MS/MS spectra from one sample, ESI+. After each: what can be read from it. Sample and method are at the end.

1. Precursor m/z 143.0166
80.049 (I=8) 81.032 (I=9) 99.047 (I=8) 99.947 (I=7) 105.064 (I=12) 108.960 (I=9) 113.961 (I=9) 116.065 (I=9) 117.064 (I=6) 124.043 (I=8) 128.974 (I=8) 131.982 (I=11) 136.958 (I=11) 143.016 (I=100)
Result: Best ion formula, uncertain: C6H7O2S+. A better scan would help confirm this. Observed at 1.1 min.

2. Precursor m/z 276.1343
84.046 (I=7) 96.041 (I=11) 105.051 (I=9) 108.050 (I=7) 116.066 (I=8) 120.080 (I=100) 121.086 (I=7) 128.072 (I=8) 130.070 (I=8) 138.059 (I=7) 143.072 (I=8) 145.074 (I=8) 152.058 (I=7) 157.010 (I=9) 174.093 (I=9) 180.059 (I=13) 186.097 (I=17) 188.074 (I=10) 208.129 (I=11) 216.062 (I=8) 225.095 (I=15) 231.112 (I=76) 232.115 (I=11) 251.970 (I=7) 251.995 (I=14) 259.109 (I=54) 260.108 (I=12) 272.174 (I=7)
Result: C14H18N3O3+; most likely C14H17N3O3 as [M+H]+. No structure assigned. Confidence 0.82. Observed at 1.2 min.
Annotated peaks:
m/z 259.109 C14H15N2O3+ (loss of NH3)
m/z 231.112 C13H15N2O2+ (loss of CH3NO)
m/z 143.072 C7H11O3+
m/z 128.072 C6H10NO2+
m/z 121.086 C5H13O3+
m/z 120.080 C8H10N+

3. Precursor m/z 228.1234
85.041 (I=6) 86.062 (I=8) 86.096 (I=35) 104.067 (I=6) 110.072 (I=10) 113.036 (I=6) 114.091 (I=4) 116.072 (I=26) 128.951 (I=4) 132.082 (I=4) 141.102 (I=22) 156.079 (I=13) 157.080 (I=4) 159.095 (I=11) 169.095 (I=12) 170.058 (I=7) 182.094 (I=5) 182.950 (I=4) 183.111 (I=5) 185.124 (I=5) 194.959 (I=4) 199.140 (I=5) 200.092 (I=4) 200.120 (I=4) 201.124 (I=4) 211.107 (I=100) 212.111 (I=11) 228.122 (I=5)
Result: Best ion formula, uncertain: C11H18NO4+. A better scan would help confirm this. Some main peaks are unassigned, so the spectrum may be mixed. Observed at 1.2 min.

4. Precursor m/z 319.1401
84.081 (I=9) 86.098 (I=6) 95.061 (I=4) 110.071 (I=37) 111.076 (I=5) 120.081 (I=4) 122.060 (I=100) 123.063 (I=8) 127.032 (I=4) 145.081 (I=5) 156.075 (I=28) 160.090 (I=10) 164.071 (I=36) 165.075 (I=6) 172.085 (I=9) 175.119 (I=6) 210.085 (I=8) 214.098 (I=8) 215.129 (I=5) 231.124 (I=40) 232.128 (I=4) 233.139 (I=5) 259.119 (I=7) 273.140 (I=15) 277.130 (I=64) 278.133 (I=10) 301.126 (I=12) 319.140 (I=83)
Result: C15H19N4O4+; most likely C15H18N4O4 as [M+H]+. No structure assigned. Confidence 0.90. Observed at 1.2 min.
Annotated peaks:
m/z 319.140 precursor
m/z 277.130 C13H17N4O3+ (loss of C2H2O)
m/z 259.119 C13H15N4O2+ (loss of C2H4O2)
m/z 233.139 C12H17N4O+ (loss of C3H2O3)
m/z 231.124 C12H15N4O+ (loss of C3H4O3)
m/z 214.098 C12H12N3O+
m/z 164.071 C9H10NO2+
m/z 160.090 C11H12O+•
m/z 122.060 C7H8NO+
m/z 120.081 C8H10N+
m/z 110.071 C5H8N3+
m/z 95.061 C5H7N2+
m/z 86.098 C5H12N+
m/z 84.081 C5H10N+
Candidates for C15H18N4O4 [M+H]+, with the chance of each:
17% CC(=O)c1cccn1CCC(=O)NC(Cc1cnc[nH]1)C(=O)O (in silico)
83% not listed

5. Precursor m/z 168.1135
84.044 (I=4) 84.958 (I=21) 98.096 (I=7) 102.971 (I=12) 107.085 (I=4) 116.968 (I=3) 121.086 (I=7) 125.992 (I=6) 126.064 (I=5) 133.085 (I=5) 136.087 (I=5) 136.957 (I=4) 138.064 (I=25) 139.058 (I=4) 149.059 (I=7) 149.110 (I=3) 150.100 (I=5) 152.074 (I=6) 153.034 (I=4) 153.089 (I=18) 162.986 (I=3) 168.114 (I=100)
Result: Ion formula C8H14N3O+; adduct and structure open. A better scan would help confirm this. Observed at 1.2 min.

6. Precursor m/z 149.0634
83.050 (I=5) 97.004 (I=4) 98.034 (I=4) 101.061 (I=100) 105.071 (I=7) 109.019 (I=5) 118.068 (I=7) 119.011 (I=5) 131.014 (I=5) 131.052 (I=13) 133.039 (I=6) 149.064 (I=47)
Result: C6H13O2S+; most likely C6H12O2S as [M+H]+. No structure assigned. A better scan would help confirm this. Confidence 0.83. Observed at 1.2 min.
Annotated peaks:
m/z 149.064 precursor
m/z 131.052 C6H11OS+ (loss of H2O)
m/z 101.061 C5H9O2+ (loss of CH4S)
m/z 83.050 C5H7O+ (loss of CH6OS)
Candidates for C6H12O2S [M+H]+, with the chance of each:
31% CCOC(=O)CCSC
4% S-methyl 3-hydroxy-2-methylbutanethioate, CSC(=O)C(C)C(C)O
4% S-methyl 4-hydroxypentanethioate, CSC(=O)CCC(C)O
61% not listed

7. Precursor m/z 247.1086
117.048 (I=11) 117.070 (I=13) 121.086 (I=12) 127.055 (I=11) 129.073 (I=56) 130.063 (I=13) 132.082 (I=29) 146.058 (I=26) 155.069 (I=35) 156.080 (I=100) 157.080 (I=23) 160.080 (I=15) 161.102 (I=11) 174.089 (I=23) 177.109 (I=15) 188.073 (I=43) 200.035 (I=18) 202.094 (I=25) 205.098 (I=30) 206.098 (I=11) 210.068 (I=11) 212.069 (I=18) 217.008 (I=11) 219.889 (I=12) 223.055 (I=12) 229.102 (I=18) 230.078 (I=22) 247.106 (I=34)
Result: Best ion formula, uncertain: C13H15N2O3+. Some main peaks are unassigned, so the spectrum may be mixed. Observed at 1.3 min.

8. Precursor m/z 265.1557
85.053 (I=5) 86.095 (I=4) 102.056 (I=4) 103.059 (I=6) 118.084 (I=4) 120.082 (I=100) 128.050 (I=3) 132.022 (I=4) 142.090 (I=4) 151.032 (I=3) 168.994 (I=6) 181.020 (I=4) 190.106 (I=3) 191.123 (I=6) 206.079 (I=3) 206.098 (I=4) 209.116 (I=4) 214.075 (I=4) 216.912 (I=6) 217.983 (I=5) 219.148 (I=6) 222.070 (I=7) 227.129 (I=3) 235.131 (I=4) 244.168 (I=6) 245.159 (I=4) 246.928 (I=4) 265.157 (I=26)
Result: C14H21N2O3+; most likely C14H20N2O3 as [M+H]+. No structure assigned. Likely class: Carboxylic acids and derivatives. Confidence 0.86. Observed at 1.3 min.
Annotated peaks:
m/z 265.157 precursor
m/z 120.082 C8H10N+

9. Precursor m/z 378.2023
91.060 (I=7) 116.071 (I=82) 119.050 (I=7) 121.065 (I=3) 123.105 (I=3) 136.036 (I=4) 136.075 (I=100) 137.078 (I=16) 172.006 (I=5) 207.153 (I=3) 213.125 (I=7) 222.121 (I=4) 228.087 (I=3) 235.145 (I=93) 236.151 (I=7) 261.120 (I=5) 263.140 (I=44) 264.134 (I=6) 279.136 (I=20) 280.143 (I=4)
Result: Tentatively Tyr-Val-Pro, CC(C)C(NC(=O)C(N)Cc1ccc(O)cc1)C(=O)N1CCCC1C(=O)O or a related isomer (C19H27N3O5, [M+H]+). Confidence 0.68. Observed at 1.3 min.
Annotated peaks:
m/z 279.136 C14H19N2O4+ (loss of C5H9NO)
m/z 264.134 C13H18N3O3+
m/z 263.140 C14H19N2O3+
m/z 235.145 C13H19N2O2+
m/z 213.125 C10H17N2O3+
m/z 136.075 C8H10NO+
m/z 119.050 C8H7O+
m/z 116.071 C5H10NO2+
Candidates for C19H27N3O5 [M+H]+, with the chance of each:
68% Tyr-Val-Pro, CC(C)C(NC(=O)C(N)Cc1ccc(O)cc1)C(=O)N1CCCC1C(=O)O
12% Val-Tyr-Pro, CC(C)C(N)C(=O)NC(Cc1ccc(O)cc1)C(=O)N1CCCC1C(=O)O
20% not listed

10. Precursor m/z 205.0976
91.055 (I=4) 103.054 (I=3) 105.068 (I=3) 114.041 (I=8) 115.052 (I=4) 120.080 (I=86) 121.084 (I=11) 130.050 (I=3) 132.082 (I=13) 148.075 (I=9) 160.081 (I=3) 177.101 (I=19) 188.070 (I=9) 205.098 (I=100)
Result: C11H13N2O2+; most likely C11H12N2O2 as [M+H]+. No structure assigned. A better scan would help confirm this. Confidence 0.92. Observed at 1.3 min.
Annotated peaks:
m/z 205.098 precursor
m/z 188.070 C11H10NO2+ (loss of NH3)
m/z 132.082 C9H10N+ (loss of C2H3NO2)
m/z 120.080 C8H10N+ (loss of C3H3NO2)
m/z 115.052 C4H7N2O2+ (loss of C7H6)
m/z 91.055 C7H7+
Candidates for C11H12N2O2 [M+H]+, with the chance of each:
38% O=C1CNC(=O)C(Cc2ccccc2)N1
3% 5-benzyl-1,3-diazinane-4,6-dione, O=C1NCNC(=O)C1Cc1ccccc1
59% not listed

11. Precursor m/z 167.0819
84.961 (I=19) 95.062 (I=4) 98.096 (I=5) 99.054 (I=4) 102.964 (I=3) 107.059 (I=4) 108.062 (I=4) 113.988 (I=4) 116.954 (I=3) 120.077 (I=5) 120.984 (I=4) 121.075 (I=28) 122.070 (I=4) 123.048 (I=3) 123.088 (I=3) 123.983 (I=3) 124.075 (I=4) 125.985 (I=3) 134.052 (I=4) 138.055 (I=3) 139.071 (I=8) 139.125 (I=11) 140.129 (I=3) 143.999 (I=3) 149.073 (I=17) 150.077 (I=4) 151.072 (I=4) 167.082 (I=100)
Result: C8H11N2O2+; most likely C8H10N2O2 as [M+H]+. No structure assigned. Observed at 1.4 min.

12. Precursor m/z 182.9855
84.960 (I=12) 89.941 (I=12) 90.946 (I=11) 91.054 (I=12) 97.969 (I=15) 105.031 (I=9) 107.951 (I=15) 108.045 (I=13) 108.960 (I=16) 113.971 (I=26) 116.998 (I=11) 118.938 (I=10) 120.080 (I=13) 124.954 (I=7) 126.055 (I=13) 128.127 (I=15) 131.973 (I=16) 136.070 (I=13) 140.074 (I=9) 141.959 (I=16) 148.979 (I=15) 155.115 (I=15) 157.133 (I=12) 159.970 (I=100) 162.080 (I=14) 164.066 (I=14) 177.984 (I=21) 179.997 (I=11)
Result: Likely inorganic or metal-containing ion. A better scan would help confirm this. Confidence 0.78. Observed at 1.4 min.

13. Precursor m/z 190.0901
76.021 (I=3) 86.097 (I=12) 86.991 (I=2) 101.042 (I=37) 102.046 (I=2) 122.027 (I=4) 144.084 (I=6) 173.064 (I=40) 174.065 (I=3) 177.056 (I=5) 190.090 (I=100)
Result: Tentatively 2-(2-methylpropyl)-1,3-thiazolidine-4-carboxylic acid, CC(C)CC1NC(C(=O)O)CS1 (C8H15NO2S, [M+H]+). Confidence 0.66. Observed at 1.4 min.
Annotated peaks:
m/z 190.090 precursor
m/z 173.064 C8H13O2S+ (loss of NH3)
m/z 144.084 C7H14NS+ (loss of CH2O2)
m/z 122.027 C3H8NO2S+ (loss of C5H8)
m/z 101.042 C5H9S+ (loss of C3H7NO2)
m/z 86.991 C3H3OS+
m/z 86.097 C5H12N+
m/z 76.021 C2H6NS+
Candidates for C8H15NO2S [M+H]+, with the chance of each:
66% 2-(2-methylpropyl)-1,3-thiazolidine-4-carboxylic acid, CC(C)CC1NC(C(=O)O)CS1
5% 2-butan-2-yl-1,3-thiazolidine-4-carboxylic acid, CCC(C)C1NC(C(=O)O)CS1
29% not listed

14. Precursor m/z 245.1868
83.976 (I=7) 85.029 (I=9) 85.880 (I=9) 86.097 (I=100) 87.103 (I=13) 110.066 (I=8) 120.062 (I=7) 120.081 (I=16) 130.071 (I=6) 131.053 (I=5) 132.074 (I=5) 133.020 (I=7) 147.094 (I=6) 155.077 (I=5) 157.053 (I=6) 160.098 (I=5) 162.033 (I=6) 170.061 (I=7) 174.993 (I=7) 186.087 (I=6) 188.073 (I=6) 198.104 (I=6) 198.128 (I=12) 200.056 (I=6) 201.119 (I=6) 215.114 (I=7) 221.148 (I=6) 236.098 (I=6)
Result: C12H25N2O3+; most likely C12H24N2O3 as [M+H]+. No structure assigned. Confidence 0.88. Observed at 1.4 min.
Annotated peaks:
m/z 160.098 C7H14NO3+ (loss of C5H11N)
m/z 120.081 C8H10N+
m/z 86.097 C5H12N+
m/z 85.029 C4H5O2+
Candidates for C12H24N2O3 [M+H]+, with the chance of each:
10% Leucylleucine, CC(C)CC(N)C(=O)NC(CC(C)C)C(=O)O
4% H-Leu-Ile-OH, CCC(C)C(NC(=O)C(N)CC(C)C)C(=O)O
86% not listed

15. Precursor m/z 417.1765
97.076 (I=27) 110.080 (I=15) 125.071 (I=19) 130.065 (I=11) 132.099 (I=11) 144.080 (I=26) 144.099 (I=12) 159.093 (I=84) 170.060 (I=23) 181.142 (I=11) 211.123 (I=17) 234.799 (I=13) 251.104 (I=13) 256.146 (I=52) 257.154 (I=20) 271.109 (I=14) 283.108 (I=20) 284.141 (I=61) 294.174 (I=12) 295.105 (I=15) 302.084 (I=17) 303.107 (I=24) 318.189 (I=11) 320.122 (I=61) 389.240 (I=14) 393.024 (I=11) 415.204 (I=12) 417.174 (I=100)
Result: Small ions: 130.065 C9H8N+, 97.076 C5H9N2+. Observed at 1.4 min.

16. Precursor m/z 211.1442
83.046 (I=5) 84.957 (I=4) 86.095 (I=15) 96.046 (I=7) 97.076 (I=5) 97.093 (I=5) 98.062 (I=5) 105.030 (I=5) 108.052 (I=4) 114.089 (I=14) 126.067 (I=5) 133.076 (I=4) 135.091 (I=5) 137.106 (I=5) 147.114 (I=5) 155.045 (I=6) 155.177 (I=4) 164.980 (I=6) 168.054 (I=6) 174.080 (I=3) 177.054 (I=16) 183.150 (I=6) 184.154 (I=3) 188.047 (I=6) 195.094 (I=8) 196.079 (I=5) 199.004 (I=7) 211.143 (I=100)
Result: Mass differences fit CO to 183.150. Small ions: 97.076 C5H9N2+. Observed at 1.5 min.

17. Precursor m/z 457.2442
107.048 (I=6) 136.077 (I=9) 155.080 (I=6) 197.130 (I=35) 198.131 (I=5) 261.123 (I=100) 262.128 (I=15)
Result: Tentatively Mabetailiamide, CC(C)C1NC(=O)C2CCCN2C(=O)C(Cc2ccc(O)cc2)NC(=O)C2CCCN2C1=O or a related isomer (C24H32N4O5, [M+H]+). Confidence 0.59. Observed at 1.6 min.
Annotated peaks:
m/z 261.123 C14H17N2O3+
m/z 197.130 C10H17N2O2+
m/z 136.077 C8H10NO+
Candidates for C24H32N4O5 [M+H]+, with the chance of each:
59% Mabetailiamide, CC(C)C1NC(=O)C2CCCN2C(=O)C(Cc2ccc(O)cc2)NC(=O)C2CCCN2C1=O
41% not listed

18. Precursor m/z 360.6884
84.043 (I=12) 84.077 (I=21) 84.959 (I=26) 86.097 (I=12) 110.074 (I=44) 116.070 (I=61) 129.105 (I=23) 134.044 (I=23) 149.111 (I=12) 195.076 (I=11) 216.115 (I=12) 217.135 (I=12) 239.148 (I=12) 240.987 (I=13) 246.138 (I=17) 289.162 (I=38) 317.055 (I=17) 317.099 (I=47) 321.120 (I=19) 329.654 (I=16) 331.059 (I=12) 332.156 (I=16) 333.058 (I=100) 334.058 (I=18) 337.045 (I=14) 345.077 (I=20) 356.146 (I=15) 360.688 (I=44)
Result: Small ions: 116.070 C5H10NO2+, 86.097 C5H12N+. Observed at 1.6 min.

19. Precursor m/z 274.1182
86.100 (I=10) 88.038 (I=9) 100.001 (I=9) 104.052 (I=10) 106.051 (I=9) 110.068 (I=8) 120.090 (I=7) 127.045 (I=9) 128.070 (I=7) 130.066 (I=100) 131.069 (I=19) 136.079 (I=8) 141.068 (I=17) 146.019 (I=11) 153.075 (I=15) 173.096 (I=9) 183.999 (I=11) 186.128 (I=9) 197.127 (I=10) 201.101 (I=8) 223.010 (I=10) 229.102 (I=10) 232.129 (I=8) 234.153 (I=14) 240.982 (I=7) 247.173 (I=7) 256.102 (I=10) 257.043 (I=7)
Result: Best ion formula, uncertain: C14H16N3O3+. Observed at 1.6 min.

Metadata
Source given for the study: Homo sapiens
Mass spectrometer: maXis
Study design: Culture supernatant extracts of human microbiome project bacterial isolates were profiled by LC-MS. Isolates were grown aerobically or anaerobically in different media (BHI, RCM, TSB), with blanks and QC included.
Sample metadata: setting: anaerobic; material: culture supernatant; strain: Prevotella denticola DNF00960; medium: reinforced clostridial medium; extract: SPE, 100% methanol elution; method: C18 reverse phase, positive ESI, maXis Impact HD
Dataset: HMP cultures full set
